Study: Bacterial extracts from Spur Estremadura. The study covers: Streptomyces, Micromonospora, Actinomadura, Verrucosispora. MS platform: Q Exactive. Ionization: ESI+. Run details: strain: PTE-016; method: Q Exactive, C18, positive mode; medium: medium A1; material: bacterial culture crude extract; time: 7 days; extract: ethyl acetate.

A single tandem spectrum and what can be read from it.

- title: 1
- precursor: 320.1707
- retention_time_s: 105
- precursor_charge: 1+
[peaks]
87.0446,100 [C4H7O2+]
107.0707,2
174.1128,9 [C8H16NO3+]
216.1229,7 [C10H18NO4+]
234.1332,2
260.1491,24 [C12H22NO5+]
305.7963,5
305.8275,2
320.1706,22 [C14H26NO7+ (precursor)]
$$$$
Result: Tentatively CC(=O)OCCOCCN(CCOC(C)=O)CCOC(C)=O (C14H25NO7, [M+H]+).
Chance of each structure for C14H25NO7 [M+H]+: CC(=O)OCCOCCN(CCOC(C)=O)CCOC(C)=O 0.50; other 0.50
